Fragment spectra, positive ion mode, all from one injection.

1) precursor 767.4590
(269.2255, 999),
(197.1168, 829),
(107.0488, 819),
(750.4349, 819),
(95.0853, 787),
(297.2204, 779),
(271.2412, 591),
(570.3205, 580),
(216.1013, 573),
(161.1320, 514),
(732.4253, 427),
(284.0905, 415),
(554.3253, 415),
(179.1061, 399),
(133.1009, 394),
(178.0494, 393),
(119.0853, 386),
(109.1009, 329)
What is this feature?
By mass alone: 161.1320 C12H17+, 133.1009 C10H13+, 119.0853 C9H11+, 109.1009 C8H13+, 107.0488 C7H7O+, 95.0853 C7H11+. Retention 477 s.

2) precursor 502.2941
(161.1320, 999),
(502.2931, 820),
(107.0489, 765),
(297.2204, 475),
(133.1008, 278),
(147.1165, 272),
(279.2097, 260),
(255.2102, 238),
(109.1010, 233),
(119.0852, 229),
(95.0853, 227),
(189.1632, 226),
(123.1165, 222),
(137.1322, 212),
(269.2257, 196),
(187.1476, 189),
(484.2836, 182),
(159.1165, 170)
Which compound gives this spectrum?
Ion C32H40NO4+, likely [M+H]+ of C32H39NO4; structure open. (p = 0.84). Retention 493 s.
Assigned peaks: 95.0853 C7H11+; 107.0489 C7H7O+; 109.1010 C8H13+; 119.0852 C9H11+; 123.1165 C9H15+; 133.1008 C10H13+; 137.1322 C10H17+; 147.1165 C11H15+; 159.1165 C12H15+; 161.1320 C12H17+; 187.1476 C14H19+; 189.1632 C14H21+; 255.2102 C19H27+; 269.2257 C20H29+; 279.2097 C21H27+; 297.2204 C21H29O+; 484.2836 C32H38NO3+ (loss of H2O); 502.2931 C32H40NO4+ (precursor)
Structure candidates for C32H39NO4 [M+H]+, most likely first: C=CC1(C)C=C(C)C2C3C(Oc4ccc(cc4)CC4C(=O)NC(=O)C4C(=O)C31)C1C(C)CC(C)CC21C: 0.08; CC1=CC2(C)C(C)OC3=C4C(=O)NC(=O)C4Cc4ccc(cc4)OC4C(C32)C1C1(C)CC(C)CC(C)C41: 0.06; something else: 0.86

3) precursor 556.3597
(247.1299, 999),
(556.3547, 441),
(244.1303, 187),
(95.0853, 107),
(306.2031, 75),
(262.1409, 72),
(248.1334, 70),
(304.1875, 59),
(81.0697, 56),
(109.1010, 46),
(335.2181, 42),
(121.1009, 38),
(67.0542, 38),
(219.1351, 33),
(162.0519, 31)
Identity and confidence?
Candidate ion formulas, none certain: C31H51NNaO6+ (95% of fragment height). By mass alone: 95.0853 C7H11+, 81.0697 C6H9+. Retention 464 s.

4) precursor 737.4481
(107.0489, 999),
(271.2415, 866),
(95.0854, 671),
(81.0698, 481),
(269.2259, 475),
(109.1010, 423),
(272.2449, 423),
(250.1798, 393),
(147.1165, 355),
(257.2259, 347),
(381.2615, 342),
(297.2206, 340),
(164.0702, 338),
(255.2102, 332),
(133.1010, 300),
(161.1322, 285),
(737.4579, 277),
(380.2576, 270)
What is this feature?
By mass alone: 161.1322 C12H17+, 147.1165 C11H15+, 133.1010 C10H13+, 109.1010 C8H13+, 107.0489 C7H7O+, 95.0854 C7H11+, 81.0698 C6H9+. Retention 507 s.

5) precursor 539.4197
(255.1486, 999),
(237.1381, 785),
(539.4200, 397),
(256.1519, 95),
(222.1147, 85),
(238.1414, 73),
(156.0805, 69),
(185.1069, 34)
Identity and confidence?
Candidate ion formulas, none certain: C34H55N2O3+ (89% of fragment height). If right, neutral C34H54N2O3, [M+H]+. If C34H55N2O3+: peaks explained: 255.1486 C16H19N2O+, 237.1381 C16H17N2+, 156.0805 C11H10N+. Retention 505 s.

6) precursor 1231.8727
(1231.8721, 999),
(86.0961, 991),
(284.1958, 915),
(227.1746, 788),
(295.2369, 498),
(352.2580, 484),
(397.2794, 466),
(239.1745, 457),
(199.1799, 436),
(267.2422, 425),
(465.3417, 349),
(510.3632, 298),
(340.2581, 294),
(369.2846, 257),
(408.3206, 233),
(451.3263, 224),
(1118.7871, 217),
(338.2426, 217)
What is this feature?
By mass alone: 86.0961 C5H12N+. Retention 493 s.

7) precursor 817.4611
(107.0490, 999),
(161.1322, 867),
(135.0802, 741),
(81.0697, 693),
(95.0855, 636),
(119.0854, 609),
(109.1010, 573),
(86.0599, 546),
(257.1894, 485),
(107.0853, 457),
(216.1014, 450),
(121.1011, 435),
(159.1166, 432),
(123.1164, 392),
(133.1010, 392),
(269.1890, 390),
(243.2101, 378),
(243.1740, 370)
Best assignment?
By mass alone: 161.1322 C12H17+, 159.1166 C12H15+, 135.0802 C9H11O+, 133.1010 C10H13+, 123.1164 C9H15+, 121.1011 C9H13+, 119.0854 C9H11+, 109.1010 C8H13+, 107.0853 C8H11+, 107.0490 C7H7O+, 95.0855 C7H11+, 86.0599 C4H8NO+, 81.0697 C6H9+. Retention 473 s.

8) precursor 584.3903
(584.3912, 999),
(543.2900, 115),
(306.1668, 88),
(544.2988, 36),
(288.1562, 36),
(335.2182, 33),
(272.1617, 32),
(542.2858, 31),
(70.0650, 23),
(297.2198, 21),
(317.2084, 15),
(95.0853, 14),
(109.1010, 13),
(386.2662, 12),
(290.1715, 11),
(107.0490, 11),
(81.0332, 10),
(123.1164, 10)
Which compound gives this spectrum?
By mass alone: 123.1164 C9H15+, 109.1010 C8H13+, 107.0490 C7H7O+, 95.0853 C7H11+, 81.0332 C5H5O+, 70.0650 C4H8N+. Retention 463 s.

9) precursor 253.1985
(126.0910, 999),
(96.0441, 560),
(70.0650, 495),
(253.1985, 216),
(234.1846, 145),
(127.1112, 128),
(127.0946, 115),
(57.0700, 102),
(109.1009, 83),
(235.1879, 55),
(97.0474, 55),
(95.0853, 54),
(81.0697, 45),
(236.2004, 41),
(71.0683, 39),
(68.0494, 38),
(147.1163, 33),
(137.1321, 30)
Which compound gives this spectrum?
Ion formula C15H26NO2+; adduct and structure open. What was isolated is the M+1 isotope of that ion. (p = 0.98). Retention 460 s.

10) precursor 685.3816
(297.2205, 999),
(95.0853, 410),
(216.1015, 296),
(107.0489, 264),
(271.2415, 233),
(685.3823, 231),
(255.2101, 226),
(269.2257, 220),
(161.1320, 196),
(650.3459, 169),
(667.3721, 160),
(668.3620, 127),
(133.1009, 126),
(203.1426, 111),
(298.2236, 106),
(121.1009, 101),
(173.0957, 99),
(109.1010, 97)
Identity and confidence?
Candidate ion formulas, none certain: C41H53N2O7+ (96% of fragment height). Neutral losses: H2O to 667.3721, H2O + NH3 to 650.3459. By mass alone: 161.1320 C12H17+, 133.1009 C10H13+, 121.1009 C9H13+, 109.1010 C8H13+, 107.0489 C7H7O+, 95.0853 C7H11+. Retention 458 s.

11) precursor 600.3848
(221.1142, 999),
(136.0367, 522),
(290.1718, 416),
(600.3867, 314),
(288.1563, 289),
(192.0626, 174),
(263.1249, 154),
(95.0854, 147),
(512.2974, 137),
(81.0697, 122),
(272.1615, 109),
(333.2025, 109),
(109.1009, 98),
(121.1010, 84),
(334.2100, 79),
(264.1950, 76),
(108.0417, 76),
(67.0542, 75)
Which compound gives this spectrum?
Candidate ion formulas, none certain: C33H55NNaO7+ (97% of fragment height). By mass alone: 121.1010 C9H13+, 109.1009 C8H13+, 95.0854 C7H11+, 81.0697 C6H9+, 67.0542 C5H7+. Retention 475 s.

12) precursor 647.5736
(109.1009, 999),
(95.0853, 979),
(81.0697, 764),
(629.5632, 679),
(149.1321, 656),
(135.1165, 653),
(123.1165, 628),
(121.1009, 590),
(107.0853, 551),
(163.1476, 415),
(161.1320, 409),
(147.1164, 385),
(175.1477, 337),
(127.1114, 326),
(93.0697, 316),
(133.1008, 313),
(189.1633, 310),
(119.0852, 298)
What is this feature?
Tentative composition C45H75O2+. Class: Steroids and steroid derivatives. (p = 0.58). Retention 486 s.
Assigned peaks: 81.0697 C6H9+; 93.0697 C7H9+; 95.0853 C7H11+; 107.0853 C8H11+; 109.1009 C8H13+; 119.0852 C9H11+; 121.1009 C9H13+; 123.1165 C9H15+; 127.1114 C8H15O+; 133.1008 C10H13+; 135.1165 C10H15+; 147.1164 C11H15+; 149.1321 C11H17+; 161.1320 C12H17+; 163.1476 C12H19+; 175.1477 C13H19+; 189.1633 C14H21+; 629.5632 C45H73O+ (loss of H2O)

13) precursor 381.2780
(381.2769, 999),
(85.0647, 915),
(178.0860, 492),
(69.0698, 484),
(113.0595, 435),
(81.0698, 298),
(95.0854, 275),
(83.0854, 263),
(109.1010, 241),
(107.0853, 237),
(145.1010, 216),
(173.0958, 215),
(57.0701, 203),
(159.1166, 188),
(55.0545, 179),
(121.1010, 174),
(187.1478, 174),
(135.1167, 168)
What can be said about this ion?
Tentative composition C26H37O2+. (p = 0.59). Retention 504 s.
Assigned peaks: 55.0545 C4H7+; 57.0701 C4H9+; 69.0698 C5H9+; 81.0698 C6H9+; 83.0854 C6H11+; 85.0647 C5H9O+; 95.0854 C7H11+; 107.0853 C8H11+; 109.1010 C8H13+; 113.0595 C6H9O2+; 121.1010 C9H13+; 135.1167 C10H15+; 145.1010 C11H13+; 159.1166 C12H15+; 173.0958 C12H13O+; 187.1478 C14H19+; 381.2769 C26H37O2+ (precursor)

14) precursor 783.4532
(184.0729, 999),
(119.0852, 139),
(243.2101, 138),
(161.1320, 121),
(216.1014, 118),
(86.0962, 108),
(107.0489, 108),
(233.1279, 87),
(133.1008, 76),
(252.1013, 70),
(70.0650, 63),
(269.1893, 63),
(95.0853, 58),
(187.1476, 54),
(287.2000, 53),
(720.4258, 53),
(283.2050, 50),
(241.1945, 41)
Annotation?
By mass alone: 161.1320 C12H17+, 133.1008 C10H13+, 119.0852 C9H11+, 107.0489 C7H7O+, 95.0853 C7H11+, 86.0962 C5H12N+, 70.0650 C4H8N+. Retention 501 s.

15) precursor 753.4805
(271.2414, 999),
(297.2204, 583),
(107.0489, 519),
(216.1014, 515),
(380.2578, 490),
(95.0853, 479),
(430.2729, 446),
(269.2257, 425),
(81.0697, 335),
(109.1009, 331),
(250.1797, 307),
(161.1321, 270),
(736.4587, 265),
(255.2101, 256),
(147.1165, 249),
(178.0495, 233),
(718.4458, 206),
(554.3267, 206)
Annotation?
Candidate ion formulas, none certain: C47H65N2O6+ (96% of fragment height). By mass alone: 161.1321 C12H17+, 147.1165 C11H15+, 109.1009 C8H13+, 107.0489 C7H7O+, 95.0853 C7H11+, 81.0697 C6H9+. Retention 473 s.

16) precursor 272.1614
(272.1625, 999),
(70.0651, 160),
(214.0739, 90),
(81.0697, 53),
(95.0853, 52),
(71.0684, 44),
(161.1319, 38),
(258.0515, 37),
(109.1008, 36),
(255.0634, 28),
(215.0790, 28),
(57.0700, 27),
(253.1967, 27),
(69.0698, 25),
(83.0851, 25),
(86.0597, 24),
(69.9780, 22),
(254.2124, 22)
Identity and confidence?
Ion C15H23NNaO2+, likely [M+Na]+ of C15H23NO2; structure open. (p = 0.74). Retention 462 s.
Assigned peaks: 57.0700 C4H9+; 69.0698 C5H9+; 70.0651 C4H8N+; 81.0697 C6H9+; 83.0851 C6H11+; 86.0597 C4H8NO+; 95.0853 C7H11+; 109.1008 C8H13+; 161.1319 C12H17+; 272.1625 C15H23NNaO2+ (precursor)

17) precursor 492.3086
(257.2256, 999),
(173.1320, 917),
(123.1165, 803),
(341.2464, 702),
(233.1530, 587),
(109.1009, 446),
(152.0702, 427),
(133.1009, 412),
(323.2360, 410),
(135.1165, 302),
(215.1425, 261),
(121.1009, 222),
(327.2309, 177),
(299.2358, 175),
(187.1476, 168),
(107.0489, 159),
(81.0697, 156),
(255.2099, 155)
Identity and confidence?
Candidate ion formulas, none certain: C31H42NO4+ (100% of fragment height). If right, neutral C31H41NO4, [M+H]+. If C31H42NO4+: fragments: 341.2464 C23H33O2+, 327.2309 C22H31O2+, 323.2360 C23H31O+, 299.2358 C21H31O+, 257.2256 C19H29+, 255.2099 C19H27+, 233.1530 C15H21O2+, 215.1425 C15H19O+, 187.1476 C14H19+, 173.1320 C13H17+, 152.0702 C8H10NO2+, 135.1165 C10H15+, 133.1009 C10H13+, 123.1165 C9H15+, 121.1009 C9H13+, 109.1009 C8H13+, 107.0489 C7H7O+, 81.0697 C6H9+. Retention 474 s.

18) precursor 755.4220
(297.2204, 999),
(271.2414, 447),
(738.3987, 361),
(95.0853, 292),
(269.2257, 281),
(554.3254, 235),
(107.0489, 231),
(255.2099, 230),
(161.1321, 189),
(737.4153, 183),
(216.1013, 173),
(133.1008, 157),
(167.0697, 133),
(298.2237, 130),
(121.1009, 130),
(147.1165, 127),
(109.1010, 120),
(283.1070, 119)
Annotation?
Candidate ion formulas, none certain: C45H59N2O8+ (100% of fragment height). By mass alone: 161.1321 C12H17+, 147.1165 C11H15+, 133.1008 C10H13+, 121.1009 C9H13+, 109.1010 C8H13+, 107.0489 C7H7O+, 95.0853 C7H11+. Retention 467 s.

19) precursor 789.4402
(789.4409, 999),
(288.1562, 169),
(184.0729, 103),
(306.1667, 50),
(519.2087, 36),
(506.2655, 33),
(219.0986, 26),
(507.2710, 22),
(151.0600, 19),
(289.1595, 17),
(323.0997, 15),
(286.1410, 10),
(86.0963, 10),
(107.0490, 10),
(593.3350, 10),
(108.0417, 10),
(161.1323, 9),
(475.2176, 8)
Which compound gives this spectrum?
By mass alone: 161.1323 C12H17+, 151.0600 C5H11O5+, 107.0490 C7H7O+, 86.0963 C5H12N+. Retention 467 s.

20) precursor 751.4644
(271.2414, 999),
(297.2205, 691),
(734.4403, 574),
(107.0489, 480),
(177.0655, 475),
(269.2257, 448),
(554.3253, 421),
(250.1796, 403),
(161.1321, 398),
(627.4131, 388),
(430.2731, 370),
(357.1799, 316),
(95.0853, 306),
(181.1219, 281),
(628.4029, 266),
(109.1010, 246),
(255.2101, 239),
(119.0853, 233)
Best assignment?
Candidate ion formulas, none certain: C47H63N2O6+ (100% of fragment height). By mass alone: 161.1321 C12H17+, 119.0853 C9H11+, 109.1010 C8H13+, 107.0489 C7H7O+, 95.0853 C7H11+. Retention 489 s.

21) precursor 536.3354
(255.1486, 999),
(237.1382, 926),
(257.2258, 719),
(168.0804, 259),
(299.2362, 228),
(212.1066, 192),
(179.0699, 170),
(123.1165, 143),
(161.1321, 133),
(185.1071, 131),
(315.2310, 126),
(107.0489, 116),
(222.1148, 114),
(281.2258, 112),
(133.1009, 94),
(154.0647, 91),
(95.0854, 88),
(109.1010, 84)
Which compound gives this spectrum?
By mass alone: 161.1321 C12H17+, 133.1009 C10H13+, 123.1165 C9H15+, 109.1010 C8H13+, 107.0489 C7H7O+, 95.0854 C7H11+. Retention 463 s.

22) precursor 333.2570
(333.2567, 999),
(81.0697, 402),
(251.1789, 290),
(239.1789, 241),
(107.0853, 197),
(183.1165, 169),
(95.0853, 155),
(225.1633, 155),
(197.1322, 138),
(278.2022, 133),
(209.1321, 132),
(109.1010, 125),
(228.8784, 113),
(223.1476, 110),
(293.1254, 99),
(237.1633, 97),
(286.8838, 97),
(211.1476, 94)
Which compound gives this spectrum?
Tentative composition C25H33+. (p = 0.63). Retention 504 s.
Assigned peaks: 81.0697 C6H9+; 95.0853 C7H11+; 107.0853 C8H11+; 109.1010 C8H13+; 183.1165 C14H15+; 197.1322 C15H17+; 209.1321 C16H17+; 211.1476 C16H19+; 223.1476 C17H19+; 225.1633 C17H21+; 237.1633 C18H21+ (loss of C7H12); 239.1789 C18H23+ (loss of C7H10); 251.1789 C19H23+ (loss of C6H10); 278.2022 C21H26+•; 333.2567 C25H33+ (precursor)

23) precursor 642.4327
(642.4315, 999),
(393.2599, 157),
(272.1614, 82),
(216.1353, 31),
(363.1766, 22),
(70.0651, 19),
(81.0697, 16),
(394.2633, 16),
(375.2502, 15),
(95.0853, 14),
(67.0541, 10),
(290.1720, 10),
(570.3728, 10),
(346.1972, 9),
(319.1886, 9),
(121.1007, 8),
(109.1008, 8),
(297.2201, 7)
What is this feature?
Candidate ion formulas, none certain: C36H61NNaO7+ (92% of fragment height). By mass alone: 95.0853 C7H11+, 81.0697 C6H9+, 70.0651 C4H8N+, 67.0541 C5H7+. Retention 466 s.

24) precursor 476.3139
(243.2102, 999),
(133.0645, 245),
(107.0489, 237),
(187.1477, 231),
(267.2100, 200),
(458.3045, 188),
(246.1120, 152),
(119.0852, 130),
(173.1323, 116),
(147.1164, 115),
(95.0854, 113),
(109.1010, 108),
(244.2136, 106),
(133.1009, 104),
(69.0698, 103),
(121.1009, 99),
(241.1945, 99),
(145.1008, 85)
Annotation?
Candidate ion formulas, none certain: C31H42NO3+ (96% of fragment height); C23H46N3O5S+ (100% of fragment height). If right, neutral C31H41NO3, [M+H]+. If C31H42NO3+: assigned ions: 458.3045 C31H40NO2+, 267.2100 C20H27+, 246.1120 C14H16NO3+, 243.2102 C18H27+, 241.1945 C18H25+, 187.1477 C14H19+, 173.1323 C13H17+, 147.1164 C11H15+, 145.1008 C11H13+, 133.1009 C10H13+, 133.0645 C9H9O+, 121.1009 C9H13+, 119.0852 C9H11+, 109.1010 C8H13+, 107.0489 C7H7O+, 95.0854 C7H11+, 69.0698 C5H9+. Neutral losses: H2O to 458.3045. Retention 465 s.

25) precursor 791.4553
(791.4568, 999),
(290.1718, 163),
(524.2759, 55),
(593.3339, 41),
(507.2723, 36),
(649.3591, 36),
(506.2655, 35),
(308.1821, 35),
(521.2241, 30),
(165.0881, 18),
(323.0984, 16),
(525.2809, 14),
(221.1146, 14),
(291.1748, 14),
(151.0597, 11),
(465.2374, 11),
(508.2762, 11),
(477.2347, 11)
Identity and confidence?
By mass alone: 151.0597 C5H11O5+. Retention 460 s.

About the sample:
Source given for the study: Alternaria
MS platform: Q Exactive
Material: fungal culture extract
Method: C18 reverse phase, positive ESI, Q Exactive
Extract: ethyl acetate
Time: 3 weeks
Data set: Chemical and Genetic Fungal Diversity
